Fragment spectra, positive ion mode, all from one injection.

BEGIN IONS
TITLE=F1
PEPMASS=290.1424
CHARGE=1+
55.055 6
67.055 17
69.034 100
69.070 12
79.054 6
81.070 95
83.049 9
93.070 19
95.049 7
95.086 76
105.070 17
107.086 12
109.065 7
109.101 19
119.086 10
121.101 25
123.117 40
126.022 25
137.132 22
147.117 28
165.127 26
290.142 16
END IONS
Likely formula C13H23NO4S ([M+H]+, ion C13H24NO4S+). RT = 2.9 min.
Fragment ions: 55.055 = C4H7+; 67.055 = C5H7+; 69.034 = C4H5O+; 69.070 = C5H9+; 79.054 = C6H7+; 81.070 = C6H9+; 83.049 = C5H7O+; 93.070 = C7H9+; 95.049 = C6H7O+; 95.086 = C7H11+; 105.070 = C8H9+; 107.086 = C8H11+; 109.065 = C7H9O+; 109.101 = C8H13+; 119.086 = C9H11+; 121.101 = C9H13+; 123.117 = C9H15+; 126.022 = C2H8NO3S+; 137.132 = C10H17+; 147.117 = C11H15+; 165.127 = C11H17O+; 290.142 = C13H24NO4S+ precursor

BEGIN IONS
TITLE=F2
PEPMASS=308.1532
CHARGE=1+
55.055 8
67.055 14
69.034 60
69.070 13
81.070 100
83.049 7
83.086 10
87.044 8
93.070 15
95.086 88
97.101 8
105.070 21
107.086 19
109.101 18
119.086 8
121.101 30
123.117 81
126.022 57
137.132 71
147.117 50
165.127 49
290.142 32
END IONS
Tentatively the lipid FA 11:1;O amide of taurine (C13H25NO5S, [M+H]+). RT = 2.9 min.
Fragment ions: 55.055 = C4H7+; 67.055 = C5H7+; 69.034 = C4H5O+; 69.070 = C5H9+; 81.070 = C6H9+; 83.049 = C5H7O+; 83.086 = C6H11+; 87.044 = C4H7O2+; 93.070 = C7H9+; 95.086 = C7H11+; 97.101 = C7H13+; 105.070 = C8H9+; 107.086 = C8H11+; 109.101 = C8H13+; 119.086 = C9H11+; 121.101 = C9H13+; 123.117 = C9H15+; 126.022 = C2H8NO3S+; 137.132 = C10H17+; 147.117 = C11H15+; 165.127 = C11H17O+; 290.142 = C13H24NO4S+ (loss of H2O)

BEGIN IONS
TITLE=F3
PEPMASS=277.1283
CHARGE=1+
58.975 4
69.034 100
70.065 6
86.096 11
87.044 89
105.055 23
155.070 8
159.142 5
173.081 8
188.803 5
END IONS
Low-mass fragments fit 155.070 C8H11O3+, 105.055 C4H9O3+, 87.044 C4H7O2+, 86.096 C5H12N+, 70.065 C4H8N+, 69.034 C4H5O+. RT = 3.1 min

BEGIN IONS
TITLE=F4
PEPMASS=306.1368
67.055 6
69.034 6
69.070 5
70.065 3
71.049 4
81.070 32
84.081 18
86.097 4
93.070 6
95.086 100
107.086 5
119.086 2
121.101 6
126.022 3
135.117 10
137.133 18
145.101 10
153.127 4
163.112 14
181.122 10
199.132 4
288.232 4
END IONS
Tentatively the lipid FA 11:2;O amide of taurine (C13H23NO5S, [M+H]+). RT = 3.1 min.
Fragment ions: 67.055 = C5H7+; 69.034 = C4H5O+; 69.070 = C5H9+; 81.070 = C6H9+; 84.081 = C5H10N+; 93.070 = C7H9+; 95.086 = C7H11+; 107.086 = C8H11+; 121.101 = C9H13+; 135.117 = C10H15+; 137.133 = C10H17+; 145.101 = C11H13+; 153.127 = C10H17O+; 163.112 = C11H15O+; 181.122 = C11H17O2+

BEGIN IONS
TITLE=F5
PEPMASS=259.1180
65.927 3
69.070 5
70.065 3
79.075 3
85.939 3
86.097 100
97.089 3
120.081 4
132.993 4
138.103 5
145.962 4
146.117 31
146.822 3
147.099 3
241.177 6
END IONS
Low-mass fragments fit 86.097 C5H12N+. RT = 3.2 min

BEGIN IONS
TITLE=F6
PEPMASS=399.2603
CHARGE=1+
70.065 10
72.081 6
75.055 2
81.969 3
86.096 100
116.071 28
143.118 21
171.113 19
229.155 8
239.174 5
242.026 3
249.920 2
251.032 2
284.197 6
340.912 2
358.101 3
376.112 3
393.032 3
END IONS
Tentatively Ile-Gly-Leu-Pro, CCC(C)C(N)C(=O)NCC(=O)NC(CC(C)C)C(=O)N1CCCC1C(=O)O or a related isomer (C19H34N4O5, [M+H]+). RT = 3.1 min.
Fragment ions: 70.065 = C4H8N+; 72.081 = C4H10N+; 86.096 = C5H12N+; 116.071 = C5H10NO2+; 143.118 = C7H15N2O+; 171.113 = C8H15N2O2+; 229.155 = C11H21N2O3+; 239.174 = C13H23N2O2+; 284.197 = C14H26N3O3+

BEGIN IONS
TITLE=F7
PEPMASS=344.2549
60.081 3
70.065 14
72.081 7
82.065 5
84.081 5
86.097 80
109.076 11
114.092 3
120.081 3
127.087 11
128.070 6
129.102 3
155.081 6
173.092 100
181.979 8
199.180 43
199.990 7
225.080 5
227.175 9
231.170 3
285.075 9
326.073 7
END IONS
Likely formula C17H33N3O4 ([M+H]+, ion C17H34N3O4+). This scan alone may not settle the call. RT = 2.8 min.
Fragment ions: 70.065 = C4H8N+; 72.081 = C4H10N+; 82.065 = C5H8N+; 84.081 = C5H10N+; 86.097 = C5H12N+; 109.076 = C6H9N2+; 127.087 = C6H11N2O+; 128.070 = C6H10NO2+; 155.081 = C7H11N2O2+; 173.092 = C7H13N2O3+; 199.180 = C11H23N2O+; 227.175 = C12H23N2O2+

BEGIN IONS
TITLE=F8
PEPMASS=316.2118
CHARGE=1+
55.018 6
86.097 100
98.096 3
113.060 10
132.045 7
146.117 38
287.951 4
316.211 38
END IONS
Likely formula C16H29NO5 ([M+H]+, ion C16H30NO5+). This scan alone may not settle the call. RT = 3.2 min.
Possible structures for C16H29NO5 [M+H]+ (probability): CC(C)CC(NC(=O)CCCCCCCCC(=O)O)C(=O)O (in silico): 0.08; CCC(C)C(NC(=O)CCCCCCCCC(=O)O)C(=O)O (in silico): 0.04; none of these: 0.88
Fragment ions: 55.018 = C3H3O+; 86.097 = C5H12N+; 113.060 = C6H9O2+; 132.045 = C8H6NO+; 146.117 = C7H16NO2+; 316.211 = C16H30NO5+ precursor

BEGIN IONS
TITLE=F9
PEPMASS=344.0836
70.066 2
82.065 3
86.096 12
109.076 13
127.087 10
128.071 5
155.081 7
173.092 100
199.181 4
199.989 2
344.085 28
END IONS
Tentative formulas, best first: C11H14N5O8+ (86% of fragment height). The first would be C11H13N5O8 as [M+H]+. If C11H14N5O8+: fragment formulas: 155.081 C7H11N2O2+, 128.071 C6H10NO2+, 127.087 C6H11N2O+, 109.076 C6H9N2+. RT = 2.8 min

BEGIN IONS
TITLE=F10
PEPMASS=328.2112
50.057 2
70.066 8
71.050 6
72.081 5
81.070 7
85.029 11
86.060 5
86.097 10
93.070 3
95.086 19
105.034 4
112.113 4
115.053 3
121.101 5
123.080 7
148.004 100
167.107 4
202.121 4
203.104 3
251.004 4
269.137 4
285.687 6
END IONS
Best ion formula, uncertain: C17H30NO5+. This spectrum alone may not be enough to confirm it. RT = 3.1 min

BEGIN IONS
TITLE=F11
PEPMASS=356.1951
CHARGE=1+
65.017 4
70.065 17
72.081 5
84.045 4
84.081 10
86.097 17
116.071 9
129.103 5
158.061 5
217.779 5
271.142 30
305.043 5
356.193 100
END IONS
Likely formula C18H27N3O3 ([M+Na]+, ion C18H27N3NaO3+). This ion alone may not settle the call. RT = 2.9 min.
Fragment ions: 70.065 = C4H8N+; 72.081 = C4H10N+; 84.045 = C4H6NO+; 84.081 = C5H10N+; 86.097 = C5H12N+; 116.071 = C5H10NO2+; 129.103 = C6H13N2O+; 158.061 = C10H8NO+; 271.142 = C14H20N2NaO2+ (loss of C4H7NO); 356.193 = C18H27N3NaO3+ precursor

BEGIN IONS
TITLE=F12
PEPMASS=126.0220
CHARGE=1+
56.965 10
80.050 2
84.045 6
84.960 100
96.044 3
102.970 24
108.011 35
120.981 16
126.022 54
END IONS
Tentatively Taurine, NCCS(=O)(=O)O (C2H7NO3S, [M+H]+). Some main peaks are unassigned, so the spectrum may be mixed. RT = 2.9 min

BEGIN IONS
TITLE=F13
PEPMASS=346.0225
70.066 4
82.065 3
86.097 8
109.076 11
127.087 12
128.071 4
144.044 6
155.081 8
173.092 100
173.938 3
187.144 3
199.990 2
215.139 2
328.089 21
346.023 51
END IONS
Low-mass fragments fit 127.087 C6H11N2O+, 109.076 C6H9N2+, 86.097 C5H12N+. RT = 2.8 min

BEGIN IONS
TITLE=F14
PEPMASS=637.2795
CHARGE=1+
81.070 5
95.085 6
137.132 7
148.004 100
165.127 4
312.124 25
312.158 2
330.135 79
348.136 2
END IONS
Best ion formula, uncertain: C26H50N2NaO10S2+. This ion alone may not settle the call. RT = 3.0 min.
Fragment ions: 81.070 = C6H9+; 95.085 = C7H11+; 137.132 = C10H17+

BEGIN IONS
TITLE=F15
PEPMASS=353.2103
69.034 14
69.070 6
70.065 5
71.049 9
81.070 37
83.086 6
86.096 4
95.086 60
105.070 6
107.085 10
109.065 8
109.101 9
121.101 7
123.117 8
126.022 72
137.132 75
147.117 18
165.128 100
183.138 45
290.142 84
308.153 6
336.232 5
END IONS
Best ion formula, uncertain: C23H29O3+. This scan alone may not settle the call. RT = 3.0 min.
Fragment ions: 69.034 = C4H5O+; 69.070 = C5H9+; 71.049 = C4H7O+; 81.070 = C6H9+; 83.086 = C6H11+; 95.086 = C7H11+; 105.070 = C8H9+; 107.085 = C8H11+; 109.065 = C7H9O+; 109.101 = C8H13+; 121.101 = C9H13+; 123.117 = C9H15+; 137.132 = C10H17+; 147.117 = C11H15+; 165.128 = C11H17O+; 183.138 = C11H19O2+

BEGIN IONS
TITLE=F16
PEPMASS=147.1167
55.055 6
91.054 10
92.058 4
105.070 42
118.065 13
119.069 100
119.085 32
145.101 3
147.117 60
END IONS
Composition C11H15+; not identified further. This scan alone may not settle the call. RT = 3.0 min

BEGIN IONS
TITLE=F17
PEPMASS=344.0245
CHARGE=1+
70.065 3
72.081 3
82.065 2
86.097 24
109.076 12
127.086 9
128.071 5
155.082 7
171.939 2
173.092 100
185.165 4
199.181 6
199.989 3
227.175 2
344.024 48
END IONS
Tentatively manzacidin A, CC1(COC(=O)c2cc(Br)c[nH]2)CC(C(=O)O)N=CN1 (C12H14BrN3O4, [M+H]+). This scan alone may not settle the call. RT = 2.8 min.
Possible structures for C12H14BrN3O4 [M+H]+ (probability): manzacidin A, CC1(COC(=O)c2cc(Br)c[nH]2)CC(C(=O)O)N=CN1: 0.60; CC1(COC(=O)c2ccc(Br)[nH]2)CC(C(=O)O)N=CN1: 0.03; none of these: 0.37
Fragment ions: 86.097 = C5H12N+; 109.076 = C6H9N2+; 127.086 = C6H11N2O+; 128.071 = C6H10NO2+; 155.082 = C7H11N2O2+; 173.092 = C7H13N2O3+; 344.024 = C12H15BrN3O4+ precursor

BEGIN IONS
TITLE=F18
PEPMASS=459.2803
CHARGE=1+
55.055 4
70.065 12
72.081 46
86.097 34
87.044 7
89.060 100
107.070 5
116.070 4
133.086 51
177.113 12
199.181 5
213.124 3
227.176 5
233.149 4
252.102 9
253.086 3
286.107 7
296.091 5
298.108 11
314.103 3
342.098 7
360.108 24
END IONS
Low-mass fragments fit 133.086 C6H13O3+, 107.070 C4H11O3+, 89.060 C4H9O2+, 87.044 C4H7O2+, 86.097 C5H12N+, 72.081 C4H10N+, 70.065 C4H8N+. RT = 2.8 min

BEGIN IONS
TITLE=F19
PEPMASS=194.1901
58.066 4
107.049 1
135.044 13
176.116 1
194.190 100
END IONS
Best ion formula, uncertain: C13H24N+. RT = 3.0 min

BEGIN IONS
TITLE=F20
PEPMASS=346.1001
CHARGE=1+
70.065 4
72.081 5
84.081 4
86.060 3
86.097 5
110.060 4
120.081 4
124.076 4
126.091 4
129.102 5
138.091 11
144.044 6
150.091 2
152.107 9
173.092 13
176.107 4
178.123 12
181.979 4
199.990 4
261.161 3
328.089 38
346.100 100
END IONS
Mass differences fit H2O to 328.089. Low-mass fragments fit 173.092 C7H13N2O3+, 152.107 C9H14NO+, 150.091 C9H12NO+, 138.091 C8H12NO+, 129.102 C6H13N2O+, 126.091 C7H12NO+, 124.076 C7H10NO+, 120.081 C8H10N+, 110.060 C6H8NO+, 86.097 C5H12N+, 86.060 C4H8NO+, 84.081 C5H10N+, 72.081 C4H10N+, 70.065 C4H8N+. Tentative formulas, best first: C11H16N5O8+ (92% of fragment height); C14H17N3NaO6+ (88% of fragment height). RT = 2.9 min

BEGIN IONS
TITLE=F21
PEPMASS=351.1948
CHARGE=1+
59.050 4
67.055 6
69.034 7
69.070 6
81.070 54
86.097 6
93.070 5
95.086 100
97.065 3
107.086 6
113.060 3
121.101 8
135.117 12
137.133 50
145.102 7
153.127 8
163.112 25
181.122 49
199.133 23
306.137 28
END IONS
Tentative formulas, best first: C23H27O3+ (90% of fragment height); C15H31N2O5S+ (100% of fragment height). If C23H27O3+: assigned ions: 199.133 C11H19O3+, 181.122 C11H17O2+, 163.112 C11H15O+, 153.127 C10H17O+, 145.102 C11H13+, 137.133 C10H17+, 135.117 C10H15+, 121.101 C9H13+, 107.086 C8H11+, 95.086 C7H11+, 93.070 C7H9+, 81.070 C6H9+, 69.070 C5H9+, 69.034 C4H5O+, 67.055 C5H7+. RT = 3.0 min

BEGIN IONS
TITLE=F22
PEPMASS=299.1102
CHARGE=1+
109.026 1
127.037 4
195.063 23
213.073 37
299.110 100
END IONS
[M+Na]+ of C12H20O7, probably 3R-[3R-(3R-Hydroxybutyryloxy)-butyryloxy)buteric acid, CC(O)CC(=O)OC(C)CC(=O)OC(C)CC(=O)O. RT = 3.1 min.
Possible structures for C12H20O7 [M+Na]+ (probability): 3R-[3R-(3R-Hydroxybutyryloxy)-butyryloxy)buteric acid, CC(O)CC(=O)OC(C)CC(=O)OC(C)CC(=O)O: 0.71; none of these: 0.29
Fragment ions: 127.037 = C4H8NaO3+; 195.063 = C8H12NaO4+; 213.073 = C8H14NaO5+ (loss of C4H6O2); 299.110 = C12H20NaO7+ precursor

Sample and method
Source given for the study: environmental samples
Instrument: Q Exactive
Preparation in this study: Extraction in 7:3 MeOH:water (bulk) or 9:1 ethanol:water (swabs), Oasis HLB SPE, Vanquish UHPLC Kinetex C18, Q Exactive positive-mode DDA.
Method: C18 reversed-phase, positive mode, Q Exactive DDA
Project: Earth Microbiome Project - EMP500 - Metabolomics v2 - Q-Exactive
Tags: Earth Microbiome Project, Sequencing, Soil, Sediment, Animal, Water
